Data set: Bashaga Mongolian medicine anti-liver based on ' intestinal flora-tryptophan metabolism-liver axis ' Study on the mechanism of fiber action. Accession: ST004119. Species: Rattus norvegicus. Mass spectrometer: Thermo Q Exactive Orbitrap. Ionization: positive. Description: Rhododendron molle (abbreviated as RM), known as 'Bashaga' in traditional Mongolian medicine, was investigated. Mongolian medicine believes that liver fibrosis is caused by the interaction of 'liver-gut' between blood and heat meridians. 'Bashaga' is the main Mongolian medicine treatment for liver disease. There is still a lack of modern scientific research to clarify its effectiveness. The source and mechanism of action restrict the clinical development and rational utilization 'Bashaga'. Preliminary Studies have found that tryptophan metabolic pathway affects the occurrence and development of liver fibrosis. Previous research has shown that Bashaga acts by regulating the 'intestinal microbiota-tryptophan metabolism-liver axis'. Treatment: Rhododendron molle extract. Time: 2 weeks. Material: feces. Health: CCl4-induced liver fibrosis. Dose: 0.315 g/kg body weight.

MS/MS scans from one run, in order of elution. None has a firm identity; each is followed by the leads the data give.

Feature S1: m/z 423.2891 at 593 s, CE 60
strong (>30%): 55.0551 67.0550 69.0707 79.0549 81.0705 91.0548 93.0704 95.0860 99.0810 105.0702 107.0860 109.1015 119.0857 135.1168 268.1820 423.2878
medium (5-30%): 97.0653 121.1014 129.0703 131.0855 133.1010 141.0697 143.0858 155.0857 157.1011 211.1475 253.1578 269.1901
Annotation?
Candidate ion formulas, none certain: C28H39O3+, score 0.87. Assuming C28H39O3+: main product ions: 157.1011 C12H13+, 155.0857 C12H11+, 143.0858 C11H11+, 141.0697 C11H9+, 135.1168 C10H15+, 133.1010 C10H13+, 131.0855 C10H11+, 129.0703 C10H9+, 121.1014 C9H13+, 119.0857 C9H11+, 109.1015 C8H13+, 107.0860 C8H11+, 105.0702 C8H9+, 99.0810 C6H11O+, 97.0653 C6H9O+, 95.0860 C7H11+, 93.0704 C7H9+, 91.0548 C7H7+, 81.0705 C6H9+, 79.0549 C6H7+, 69.0707 C5H9+, 67.0550 C5H7+, 55.0551 C4H7+. The spectrum may be mixed.

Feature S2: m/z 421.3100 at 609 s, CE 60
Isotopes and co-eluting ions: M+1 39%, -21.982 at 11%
strong (>30%): 91.0548 [C7H7+] 119.0858 [C9H11+] 165.0911 [C10H13O2+]
medium (5-30%): 55.0551 [C4H7+] 67.0550 [C5H7+] 69.0707 [C5H9+] 79.0550 [C6H7+] 81.0705 [C6H9+] 93.0704 [C7H9+] 95.0496 [C6H7O+] 95.0860 [C7H11+] 105.0703 [C8H9+] 107.0861 [C8H11+] 109.1016 [C8H13+] 117.0701 [C9H9+] 121.1014 [C9H13+] 122.0728 128.0622 129.0699 [C10H9+] 131.0858 [C10H11+] 133.1012 [C10H13+] 137.0961 [C9H13O+] 143.0857 [C11H11+] 145.1011 [C11H13+] 147.1166 [C11H15+] 159.1173 [C12H15+] 201.1642 [C15H21+] 205.1228 [C13H17O2+]
What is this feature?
Ion formula probably C29H41O2+.
Structure candidates, most likely first: 0.19 CC(C)=CCCC(C)=CC=CC(C)=CC=CC1(C)CCc2c(C)c(O)c(C)c(C)c2O1 as [M+H]+; 0.05 COc1cc(C)c(OC)c(CC=C(C)CC(O)C=C(C)CCC=C(C)C(O)CC=C(C)C)c1 as [M+H-2H2O]+ (in silico); 0.03 CC(=CCCC(C)=CCCC1(C)CCc2c(C)c(O)c(C)c(C)c2O1)CCC=C(CO)CO as [M+H-2H2O]+; 0.73 none of these

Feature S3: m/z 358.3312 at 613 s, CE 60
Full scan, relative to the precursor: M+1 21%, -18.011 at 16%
strong (>30%): 55.0551 [C4H7+] 60.0452 [C2H6NO+] 67.0550 [C5H7+] 70.0659 [C4H8N+] 81.0705 [C6H9+] 95.0862 [C7H11+] 340.3204
medium (5-30%): 56.0503 [C3H6N+] 57.0344 [C3H5O+] 57.0708 [C4H9+] 69.0707 [C5H9+] 71.0862 [C5H11+] 73.0291 [C3H5O2+] 74.0607 [C3H8NO+] 79.0548 [C6H7+] 83.0861 [C6H11+] 91.0548 [C7H7+] 93.0704 [C7H9+] 107.0856 [C8H11+] 109.1013 [C8H13+] 266.2841 280.3000 284.2943 298.3101 317.2055 322.3109 [C21H40NO+]
weak (<5%): 171.0332 312.2916 [C19H38NO2+]
Annotation?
C21H44NO3+; most likely C21H43NO3 as [M+H]+. No structure assigned.

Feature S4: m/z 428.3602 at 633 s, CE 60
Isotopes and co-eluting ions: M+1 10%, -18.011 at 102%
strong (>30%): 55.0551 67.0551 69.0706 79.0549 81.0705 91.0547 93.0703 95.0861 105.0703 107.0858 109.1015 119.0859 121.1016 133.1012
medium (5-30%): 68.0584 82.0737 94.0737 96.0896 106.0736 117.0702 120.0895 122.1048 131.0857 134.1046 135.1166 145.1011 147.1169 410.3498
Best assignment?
Ion formula C29H47O2+; adduct and structure open. What was isolated is the M+1 isotope of that ion.

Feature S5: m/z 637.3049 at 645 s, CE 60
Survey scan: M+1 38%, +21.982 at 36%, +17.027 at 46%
strong (>30%): 55.0552 [C4H7+] 57.0707 [C4H9+] 83.0498 [C5H7O+] 91.0548 [C7H7+] 147.1169 [C11H15+] 337.0237 393.0875 [C15H23O8P2+] 525.1806 581.2421
medium (5-30%): 65.0394 [C5H5+] 67.0550 [C5H7+] 95.0496 [C6H7O+] 98.9847 [H4O4P+] 105.0702 [C8H9+] 115.0546 [C9H7+] 117.0700 [C9H9+] 119.0859 [C9H11+] 129.0699 [C10H9+] 131.0854 [C10H11+] 132.0931 141.0697 [C11H9+] 151.0157 [C4H8O4P+] 175.0156 [C6H8O4P+] 239.0461 [C4H17O7P2+] 469.1154
weak (<5%): 104.0625 169.0761 612.9641
What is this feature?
Ion formula probably C33H51O8P2+.
Structure candidates for C33H50O8P2 [M+H]+, most likely first: 0.49 CC(C)(C)c1ccc(OP2(=O)OCC3(CO2)COP(=O)(Oc2ccc(C(C)(C)C)cc2C(C)(C)C)OC3)c(C(C)(C)C)c1; 0.51 none of these

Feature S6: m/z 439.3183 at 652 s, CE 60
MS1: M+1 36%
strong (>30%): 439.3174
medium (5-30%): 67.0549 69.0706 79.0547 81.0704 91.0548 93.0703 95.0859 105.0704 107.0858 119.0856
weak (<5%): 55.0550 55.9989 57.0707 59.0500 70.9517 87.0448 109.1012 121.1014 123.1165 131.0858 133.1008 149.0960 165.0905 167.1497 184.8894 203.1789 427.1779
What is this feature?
Candidate ion formulas, none certain: C22H48O6P+, score 0.50. Top candidate: [M+H]+ of C22H47O6P. Assuming C22H48O6P+: fragment formulas: 149.0960 C10H13O+, 133.1008 C10H13+, 131.0858 C10H11+, 123.1165 C9H15+, 121.1014 C9H13+, 119.0856 C9H11+, 109.1012 C8H13+, 107.0858 C8H11+, 105.0704 C8H9+, 95.0859 C7H11+, 93.0703 C7H9+, 91.0548 C7H7+, 87.0448 C4H7O2+, 81.0704 C6H9+, 79.0547 C6H7+, 69.0706 C5H9+, 67.0549 C5H7+, 59.0500 C3H7O+, 57.0707 C4H9+, 55.0550 C4H7+.

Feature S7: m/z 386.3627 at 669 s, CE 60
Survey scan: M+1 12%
strong (>30%): 55.0551 [C4H7+] 57.0707 [C4H9+] 60.0452 [C2H6NO+] 67.0551 [C5H7+] 69.0706 [C5H9+] 70.0658 [C4H8N+] 81.0704 [C6H9+] 88.0763 [C4H10NO+] 368.3527 [C23H46NO2+]
medium (5-30%): 56.0503 [C3H6N+] 60.0693 71.0500 [C4H7O+] 74.0608 [C3H8NO+] 79.0552 [C6H7+] 95.0859 [C7H11+] 102.0918 [C5H12NO+] 266.2845 [C18H36N+] 280.2989 284.2941 298.3107 [C19H40NO+]
Best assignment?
Likely the lipid Cer 23:0;O2 (C23H47NO3, [M+H]+).

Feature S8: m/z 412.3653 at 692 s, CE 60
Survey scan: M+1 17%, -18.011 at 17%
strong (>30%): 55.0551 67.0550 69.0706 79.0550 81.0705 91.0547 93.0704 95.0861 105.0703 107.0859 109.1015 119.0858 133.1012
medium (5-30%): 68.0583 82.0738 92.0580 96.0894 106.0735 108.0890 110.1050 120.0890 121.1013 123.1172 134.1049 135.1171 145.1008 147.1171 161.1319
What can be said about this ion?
Ion formula C29H47O+; adduct and structure open. What was isolated is the M+1 isotope of that ion.

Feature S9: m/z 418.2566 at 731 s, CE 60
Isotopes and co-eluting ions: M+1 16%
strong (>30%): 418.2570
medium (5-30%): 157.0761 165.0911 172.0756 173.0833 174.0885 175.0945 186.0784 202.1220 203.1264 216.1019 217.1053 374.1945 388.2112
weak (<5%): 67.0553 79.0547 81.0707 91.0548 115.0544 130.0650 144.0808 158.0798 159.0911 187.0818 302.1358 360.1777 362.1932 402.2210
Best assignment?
Low-mass fragments fit 174.0885 C6H12N3O3+, 173.0833 C9H9N4+, 115.0544 C9H7+, 91.0548 C7H7+, 81.0707 C6H9+, 79.0547 C6H7+.

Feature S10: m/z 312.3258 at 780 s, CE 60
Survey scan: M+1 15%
strong (>30%): 60.0452 [C2H6NO+] 312.3256 [precursor]
medium (5-30%): 57.0707 [C4H9+] 71.0864 [C5H11+] 73.0290 100.0762 [C5H10NO+] 150.0914 231.9974 241.9826 246.2261 251.0830 288.3036 291.2418 298.7380
Annotation?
Ion formula probably C20H42NO+.
Structure candidates for C20H41NO [M+H]+, most likely first: 0.13 N-octadecylacetamide, CCCCCCCCCCCCCCCCCCNC(C)=O; 0.03 N-octadecan-2-ylacetamide, CCCCCCCCCCCCCCCCC(C)NC(C)=O; 0.84 none of these
